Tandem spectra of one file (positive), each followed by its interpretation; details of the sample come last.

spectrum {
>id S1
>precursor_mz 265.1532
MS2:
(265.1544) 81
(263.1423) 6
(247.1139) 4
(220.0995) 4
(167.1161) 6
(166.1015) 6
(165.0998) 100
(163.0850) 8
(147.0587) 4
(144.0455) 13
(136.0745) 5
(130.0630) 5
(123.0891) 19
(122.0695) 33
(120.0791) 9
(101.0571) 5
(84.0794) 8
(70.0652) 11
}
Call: Tentative composition C14H21N2O3+. Another ion of the same compound would help confirm this. RT = 0.8 min

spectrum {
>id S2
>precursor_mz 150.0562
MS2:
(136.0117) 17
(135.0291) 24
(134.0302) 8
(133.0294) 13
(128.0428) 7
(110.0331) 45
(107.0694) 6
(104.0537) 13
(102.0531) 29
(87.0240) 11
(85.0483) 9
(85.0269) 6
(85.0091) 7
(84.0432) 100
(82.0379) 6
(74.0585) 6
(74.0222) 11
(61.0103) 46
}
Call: Losses from the precursor: NH3 to 133.0294, CH4S to 102.0531. By mass alone: 102.0531 C4H8NO2+, 74.0585 C3H8NO+, 74.0222 C2H4NO2+. RT = 0.3 min

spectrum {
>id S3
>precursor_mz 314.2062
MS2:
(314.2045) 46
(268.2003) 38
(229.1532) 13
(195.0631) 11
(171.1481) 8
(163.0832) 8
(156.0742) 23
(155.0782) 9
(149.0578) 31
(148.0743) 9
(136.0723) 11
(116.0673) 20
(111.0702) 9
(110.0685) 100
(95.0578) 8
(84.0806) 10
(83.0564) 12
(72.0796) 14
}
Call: Losses from the precursor: CH2O2 to 268.2003. The ion is C15H28N3O4+. This scan alone may not settle the call. RT = 1.1 min

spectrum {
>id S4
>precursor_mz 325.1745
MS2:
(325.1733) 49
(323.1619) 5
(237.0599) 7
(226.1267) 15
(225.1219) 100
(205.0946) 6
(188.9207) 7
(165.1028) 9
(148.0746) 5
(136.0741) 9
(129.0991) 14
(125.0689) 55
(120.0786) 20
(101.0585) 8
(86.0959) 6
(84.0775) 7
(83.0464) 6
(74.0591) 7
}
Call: By mass alone: 86.0959 C5H12N+, 74.0591 C3H8NO+. RT = 1.2 min

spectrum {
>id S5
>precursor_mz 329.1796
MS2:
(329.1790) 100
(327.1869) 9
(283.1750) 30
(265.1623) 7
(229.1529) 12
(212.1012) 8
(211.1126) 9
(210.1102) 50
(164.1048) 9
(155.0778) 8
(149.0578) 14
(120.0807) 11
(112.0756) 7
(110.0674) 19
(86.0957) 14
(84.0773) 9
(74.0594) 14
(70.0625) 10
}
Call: Losses from the precursor: CH2O2 + H2O to 265.1623. Tentative composition C14H25N4O5+. The call may need more than this one scan. RT = 1.5 min

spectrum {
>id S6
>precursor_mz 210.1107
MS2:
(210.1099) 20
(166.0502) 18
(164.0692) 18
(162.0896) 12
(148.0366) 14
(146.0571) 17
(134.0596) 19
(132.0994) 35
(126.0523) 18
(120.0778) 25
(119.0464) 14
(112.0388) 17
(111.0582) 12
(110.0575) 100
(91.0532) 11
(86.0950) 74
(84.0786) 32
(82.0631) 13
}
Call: Losses from the precursor: C2H6O to 164.0692, C3H9NO2 to 119.0464. Peaks explained: 110.0575 C6H8NO+, 86.0950 C5H12N+, 84.0786 C5H10N+. Tentative composition C11H16NO3+. RT = 0.5 min

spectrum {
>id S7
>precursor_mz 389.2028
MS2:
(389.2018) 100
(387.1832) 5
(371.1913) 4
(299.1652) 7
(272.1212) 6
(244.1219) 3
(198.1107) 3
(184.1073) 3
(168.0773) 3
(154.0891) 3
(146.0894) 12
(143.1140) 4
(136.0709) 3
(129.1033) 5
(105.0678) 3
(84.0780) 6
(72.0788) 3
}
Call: Losses from the precursor: H2O to 371.1913. By mass alone: 146.0894 C5H12N3O2+, 72.0788 C4H10N+. RT = 1.4 min

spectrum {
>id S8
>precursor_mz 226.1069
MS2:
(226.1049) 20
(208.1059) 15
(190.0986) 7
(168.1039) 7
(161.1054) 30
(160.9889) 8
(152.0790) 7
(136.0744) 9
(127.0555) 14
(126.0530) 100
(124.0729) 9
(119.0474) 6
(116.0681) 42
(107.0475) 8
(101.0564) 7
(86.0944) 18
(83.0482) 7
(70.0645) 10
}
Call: Fragment formulas: 126.0530 C6H8NO2+, 116.0681 C5H10NO2+. C11H16NO4+; most likely C11H15NO4 as [M+H]+. No structure assigned. RT = 1.1 min

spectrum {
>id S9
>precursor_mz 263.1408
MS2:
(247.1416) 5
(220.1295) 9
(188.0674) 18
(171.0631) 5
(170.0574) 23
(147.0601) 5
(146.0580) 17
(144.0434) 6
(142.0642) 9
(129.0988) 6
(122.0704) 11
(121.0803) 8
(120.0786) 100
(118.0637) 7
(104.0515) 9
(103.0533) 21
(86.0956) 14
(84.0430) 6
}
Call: By mass alone: 86.0956 C5H12N+. Tentative formulas, best first: C14H19N2O3+ (score 0.36, explains 75%); C11H23N2O3S+ (score 0.12, explains 55%). RT = 1.5 min

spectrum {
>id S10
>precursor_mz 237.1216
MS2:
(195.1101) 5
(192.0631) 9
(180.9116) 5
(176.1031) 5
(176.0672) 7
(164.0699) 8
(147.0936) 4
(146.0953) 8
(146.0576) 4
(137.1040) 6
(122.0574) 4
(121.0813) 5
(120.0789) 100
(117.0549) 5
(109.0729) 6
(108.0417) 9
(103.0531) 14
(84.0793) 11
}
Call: C12H17N2O3+; most likely C12H16N2O3 as [M+H]+. No structure assigned. Class: Carboxylic acids and derivatives. RT = 0.7 min

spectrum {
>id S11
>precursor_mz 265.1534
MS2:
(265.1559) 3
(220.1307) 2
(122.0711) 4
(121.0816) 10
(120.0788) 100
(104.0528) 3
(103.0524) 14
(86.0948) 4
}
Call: [M+H]+ of C14H20N2O3; probably Phenylalanylvaline, CC(C)C(NC(=O)C(N)Cc1ccccc1)C(=O)O or a near isomer. Class: Carboxylic acids and derivatives. RT = 1.5 min.
Possible structures for C14H20N2O3 [M+H]+ (probability): Phenylalanylvaline, CC(C)C(NC(=O)C(N)Cc1ccccc1)C(=O)O (76%); other (24%)

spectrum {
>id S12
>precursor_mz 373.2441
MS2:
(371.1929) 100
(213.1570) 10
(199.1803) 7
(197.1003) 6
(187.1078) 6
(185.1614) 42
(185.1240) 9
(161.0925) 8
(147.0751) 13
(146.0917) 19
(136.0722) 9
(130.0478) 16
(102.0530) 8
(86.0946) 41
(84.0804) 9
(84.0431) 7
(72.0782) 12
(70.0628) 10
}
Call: Fragment formulas: 185.1614 C10H21N2O+, 146.0917 C5H12N3O2+, 86.0946 C5H12N+. Tentative composition C17H33N4O5+. RT = 1.3 min

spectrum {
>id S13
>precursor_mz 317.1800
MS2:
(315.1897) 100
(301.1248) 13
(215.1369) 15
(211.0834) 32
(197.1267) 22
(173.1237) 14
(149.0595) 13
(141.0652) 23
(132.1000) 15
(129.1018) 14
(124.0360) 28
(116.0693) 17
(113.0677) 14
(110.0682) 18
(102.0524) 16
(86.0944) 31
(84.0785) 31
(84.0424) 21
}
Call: C13H25N4O5+; most likely C13H24N4O5 as [M+H]+. No structure assigned. This scan alone may not settle the call. RT = 0.8 min

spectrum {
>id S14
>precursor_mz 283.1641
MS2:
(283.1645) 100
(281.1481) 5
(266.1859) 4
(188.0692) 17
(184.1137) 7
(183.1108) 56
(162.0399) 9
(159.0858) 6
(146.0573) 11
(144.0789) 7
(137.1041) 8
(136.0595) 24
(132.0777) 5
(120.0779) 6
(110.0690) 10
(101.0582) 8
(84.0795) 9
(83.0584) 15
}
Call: Losses from the precursor: C6H10O4 to 137.1041. Tentative composition C14H23N2O4+. This scan alone may not settle the call. RT = 1.0 min

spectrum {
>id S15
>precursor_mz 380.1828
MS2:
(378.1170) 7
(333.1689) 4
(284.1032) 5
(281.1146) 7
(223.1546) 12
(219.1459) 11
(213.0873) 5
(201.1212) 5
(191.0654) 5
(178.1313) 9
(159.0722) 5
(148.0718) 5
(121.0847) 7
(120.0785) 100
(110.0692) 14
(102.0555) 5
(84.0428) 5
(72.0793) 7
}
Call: Peaks explained: 219.1459 C13H19N2O+, 120.0785 C8H10N+, 110.0692 C5H8N3+. Tentatively Asp-Val-Phe, CC(C)C(NC(=O)C(N)CC(=O)O)C(=O)NC(Cc1ccccc1)C(=O)O or a related isomer (C18H25N3O6, [M+H]+). RT = 1.3 min

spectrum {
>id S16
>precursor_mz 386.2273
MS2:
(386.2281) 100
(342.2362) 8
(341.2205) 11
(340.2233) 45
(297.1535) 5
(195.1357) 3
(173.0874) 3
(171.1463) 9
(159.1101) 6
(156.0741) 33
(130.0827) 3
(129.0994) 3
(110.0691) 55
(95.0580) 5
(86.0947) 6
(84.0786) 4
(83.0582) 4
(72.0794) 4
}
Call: Losses from the precursor: CO2 to 342.2362. Tentative composition C18H32N3O6+. This scan alone may not settle the call. RT = 1.7 min

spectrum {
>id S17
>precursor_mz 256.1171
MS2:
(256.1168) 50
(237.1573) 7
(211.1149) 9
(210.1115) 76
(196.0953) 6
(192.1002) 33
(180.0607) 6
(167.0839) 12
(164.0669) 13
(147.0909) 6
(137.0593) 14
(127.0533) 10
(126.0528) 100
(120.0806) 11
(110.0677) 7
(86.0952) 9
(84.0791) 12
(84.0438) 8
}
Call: Losses from the precursor: CH2O2 to 210.1115, CH2O2 + H2O to 192.1002. Peaks explained: 210.1115 C11H16NO3+, 192.1002 C11H14NO2+, 126.0528 C6H8NO2+. Tentative composition C12H18NO5+. RT = 0.6 min

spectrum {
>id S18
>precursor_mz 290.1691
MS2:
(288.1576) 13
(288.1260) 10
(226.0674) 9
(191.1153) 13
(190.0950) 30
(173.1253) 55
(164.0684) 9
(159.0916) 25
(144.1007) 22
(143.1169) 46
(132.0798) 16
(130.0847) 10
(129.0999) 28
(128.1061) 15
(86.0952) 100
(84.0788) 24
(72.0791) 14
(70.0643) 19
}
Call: C12H24N3O5+; most likely C12H23N3O5 as [M+H]+. No structure assigned. This scan alone may not settle the call. RT = 0.6 min

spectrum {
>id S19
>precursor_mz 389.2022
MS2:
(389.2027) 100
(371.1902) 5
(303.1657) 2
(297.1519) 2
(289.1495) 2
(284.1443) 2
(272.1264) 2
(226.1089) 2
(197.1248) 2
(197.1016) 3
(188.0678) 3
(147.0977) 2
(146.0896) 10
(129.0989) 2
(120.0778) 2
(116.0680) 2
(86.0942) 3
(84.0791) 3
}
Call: Losses from the precursor: H2O to 371.1902. C16H29N4O7+; most likely C16H28N4O7 as [M+H]+. No structure assigned. This scan alone may not settle the call. RT = 0.9 min

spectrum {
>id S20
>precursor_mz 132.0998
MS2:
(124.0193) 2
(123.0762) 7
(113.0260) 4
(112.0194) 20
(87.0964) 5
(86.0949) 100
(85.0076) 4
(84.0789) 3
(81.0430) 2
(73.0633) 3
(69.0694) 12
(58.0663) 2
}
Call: Losses from the precursor: CH2O2 to 86.0949. By mass alone: 86.0949 C5H12N+, 69.0694 C5H9+. RT = 0.3 min

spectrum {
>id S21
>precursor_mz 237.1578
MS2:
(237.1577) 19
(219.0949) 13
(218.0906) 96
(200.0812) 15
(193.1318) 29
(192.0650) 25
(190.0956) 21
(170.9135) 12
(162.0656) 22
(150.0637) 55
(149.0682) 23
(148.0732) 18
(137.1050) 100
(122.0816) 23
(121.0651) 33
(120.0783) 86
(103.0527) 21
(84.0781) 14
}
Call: Unassigned. RT = 0.9 min

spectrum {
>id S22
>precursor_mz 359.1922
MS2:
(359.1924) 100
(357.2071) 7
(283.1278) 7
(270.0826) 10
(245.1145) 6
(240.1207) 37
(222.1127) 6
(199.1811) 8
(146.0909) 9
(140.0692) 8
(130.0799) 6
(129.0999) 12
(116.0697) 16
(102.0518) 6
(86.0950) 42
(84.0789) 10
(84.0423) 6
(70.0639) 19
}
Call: By mass alone: 116.0697 C5H10NO2+, 86.0950 C5H12N+, 84.0789 C5H10N+, 70.0639 C4H8N+. Tentative formulas, best first: C15H27N4O6+ (score 0.21, explains 80%). RT = 1.1 min

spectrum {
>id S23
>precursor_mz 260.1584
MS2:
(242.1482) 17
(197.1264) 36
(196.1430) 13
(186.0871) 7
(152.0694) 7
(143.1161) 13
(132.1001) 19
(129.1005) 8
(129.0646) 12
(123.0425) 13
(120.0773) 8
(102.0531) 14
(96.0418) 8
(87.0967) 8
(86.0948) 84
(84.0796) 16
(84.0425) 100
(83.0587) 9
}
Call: Losses from the precursor: CH2O2 + H2O to 196.1430. C11H22N3O4+; most likely C11H21N3O4 as [M+H]+. No structure assigned. Class: Carboxylic acids and derivatives. This scan alone may not settle the call. RT = 0.6 min

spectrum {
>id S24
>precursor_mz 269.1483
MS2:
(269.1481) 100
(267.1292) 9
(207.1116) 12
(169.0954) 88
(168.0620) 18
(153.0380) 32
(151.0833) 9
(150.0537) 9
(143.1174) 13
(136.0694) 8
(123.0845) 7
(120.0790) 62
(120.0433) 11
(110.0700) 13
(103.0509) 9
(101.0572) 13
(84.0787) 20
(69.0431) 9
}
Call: By mass alone: 84.0787 C5H10N+, 69.0431 C3H5N2+. RT = 0.5 min

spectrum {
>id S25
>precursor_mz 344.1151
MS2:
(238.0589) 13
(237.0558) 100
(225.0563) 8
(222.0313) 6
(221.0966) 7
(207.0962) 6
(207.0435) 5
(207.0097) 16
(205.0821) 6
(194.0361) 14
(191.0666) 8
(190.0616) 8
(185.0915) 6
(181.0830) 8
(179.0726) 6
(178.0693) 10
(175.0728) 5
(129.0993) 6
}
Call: Likely calcium adduct ion: CaC17H22NO4+. RT = 1.3 min

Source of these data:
Organism: Homo sapiens
Mass spectrometer: maXis
Method: positive polarity, maXis Q-TOF
Material: homogenized human fecal material
Study: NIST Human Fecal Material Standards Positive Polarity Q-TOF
